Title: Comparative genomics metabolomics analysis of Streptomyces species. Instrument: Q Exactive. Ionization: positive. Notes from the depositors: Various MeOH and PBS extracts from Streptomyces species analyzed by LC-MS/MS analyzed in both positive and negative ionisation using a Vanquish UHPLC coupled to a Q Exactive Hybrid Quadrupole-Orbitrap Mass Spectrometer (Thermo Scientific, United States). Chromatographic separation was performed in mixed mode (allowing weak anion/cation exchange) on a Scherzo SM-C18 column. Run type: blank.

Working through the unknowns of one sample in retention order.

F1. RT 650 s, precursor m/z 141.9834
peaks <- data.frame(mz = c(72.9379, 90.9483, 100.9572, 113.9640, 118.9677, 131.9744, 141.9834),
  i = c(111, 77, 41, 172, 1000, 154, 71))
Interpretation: Reads as inorganic or metal-containing ion. Confidence 0.80.

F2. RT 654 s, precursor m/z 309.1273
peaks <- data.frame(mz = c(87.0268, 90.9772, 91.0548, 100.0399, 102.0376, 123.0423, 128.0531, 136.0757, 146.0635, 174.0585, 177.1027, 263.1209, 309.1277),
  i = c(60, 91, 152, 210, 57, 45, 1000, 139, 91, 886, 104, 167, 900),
  label = c("C4H7S+", NA, "C7H7+ benzyl/tropylium", "C4H6NO2+", "C4H8NS+", NA, "C6H10NS+", "C8H10NO+ (piece *NC(=O)Cc1ccccc1)", "C6H12NOS+", "C7H12NO2S+ (piece *CC1NC(C(=O)O)C(C)(C)S1)", "C10H13N2O+", NA, "C15H21N2O3S+ (precursor)"))
Interpretation: [M+H]+ of C15H20N2O3S, probably benzylpenilloic acid, CC1(C)SC(CNC(=O)Cc2ccccc2)NC1C(=O)O. Likely class: Carboxylic acids and derivatives. Confidence 0.77.
Possible structures for C15H20N2O3S [M+H]+ (probability): benzylpenilloic acid, CC1(C)SC(CNC(=O)Cc2ccccc2)NC1C(=O)O: 0.77; none of these: 0.23

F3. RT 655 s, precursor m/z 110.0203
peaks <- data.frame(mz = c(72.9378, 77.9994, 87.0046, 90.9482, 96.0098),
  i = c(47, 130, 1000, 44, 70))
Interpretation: Likely magnesium adduct ion: MgC2H4N3O+. This scan alone may not settle the call. Confidence 0.90.

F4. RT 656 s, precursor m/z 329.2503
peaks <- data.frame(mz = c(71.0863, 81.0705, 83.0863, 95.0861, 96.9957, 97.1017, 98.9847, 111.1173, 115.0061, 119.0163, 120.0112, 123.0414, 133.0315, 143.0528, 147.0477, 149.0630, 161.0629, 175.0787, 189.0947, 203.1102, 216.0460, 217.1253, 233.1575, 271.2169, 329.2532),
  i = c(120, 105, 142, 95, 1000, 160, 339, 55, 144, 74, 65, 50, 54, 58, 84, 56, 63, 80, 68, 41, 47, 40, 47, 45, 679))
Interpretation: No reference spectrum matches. No formula scored well.

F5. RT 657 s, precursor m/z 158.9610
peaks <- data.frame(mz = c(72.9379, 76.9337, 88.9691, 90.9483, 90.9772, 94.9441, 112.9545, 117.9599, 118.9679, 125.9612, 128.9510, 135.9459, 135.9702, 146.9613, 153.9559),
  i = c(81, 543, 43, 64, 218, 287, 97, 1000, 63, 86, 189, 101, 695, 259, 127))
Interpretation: Reads as inorganic or metal-containing ion. Confidence 0.80.

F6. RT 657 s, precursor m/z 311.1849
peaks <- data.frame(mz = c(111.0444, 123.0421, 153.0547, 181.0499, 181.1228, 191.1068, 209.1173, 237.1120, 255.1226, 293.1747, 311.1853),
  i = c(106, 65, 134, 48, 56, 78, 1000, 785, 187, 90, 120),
  label = c("C6H7O2+", NA, "C8H9O3+", "C9H9O4+", "C11H17O2+", "C12H15O2+", "C12H17O3+", NA, NA, NA, "C17H27O5+ (precursor)"))
Interpretation: Ion C17H27O5+, likely [M+H]+ of C17H26O5; structure open. Confidence 0.88.

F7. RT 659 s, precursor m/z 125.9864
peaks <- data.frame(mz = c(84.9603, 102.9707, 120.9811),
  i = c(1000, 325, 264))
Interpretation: Likely calcium adduct ion: CaC3H4NO2+. Confidence 0.65.

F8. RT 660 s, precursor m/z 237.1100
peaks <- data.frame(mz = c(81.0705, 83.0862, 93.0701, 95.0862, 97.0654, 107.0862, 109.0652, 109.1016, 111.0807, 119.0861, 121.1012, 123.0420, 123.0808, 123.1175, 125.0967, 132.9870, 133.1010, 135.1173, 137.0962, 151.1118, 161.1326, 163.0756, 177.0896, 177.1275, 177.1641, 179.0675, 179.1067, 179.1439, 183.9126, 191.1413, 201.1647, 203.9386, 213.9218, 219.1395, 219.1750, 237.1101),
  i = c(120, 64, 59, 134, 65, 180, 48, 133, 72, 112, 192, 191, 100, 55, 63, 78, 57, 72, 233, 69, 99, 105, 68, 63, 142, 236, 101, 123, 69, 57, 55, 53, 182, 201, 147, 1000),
  label = c("C6H9+", "C6H11+", "C7H9+", "C7H11+", "C6H9O+", "C8H11+", "C7H9O+", "C8H13+", "C7H11O+", "C9H11+", "C9H13+", "C5H8NaO2+", "C8H11O+", "C9H15+", "C8H13O+", NA, "C10H13+", "C10H15+", "C9H13O+", "C10H15O+ (CH3NaO3 lost)", NA, "C10H11O2+ (CH7NaO2 lost)", "C9H14NaO2+ (C2H4O2 lost)", NA, NA, NA, "C11H15O2+ (H3NaO2 lost)", NA, NA, NA, NA, NA, NA, NA, NA, "C11H18NaO4+ (precursor)"))
Interpretation: Ion formula probably C11H18NaO4+. This spectrum alone may not be enough to confirm it. Confidence 0.67.
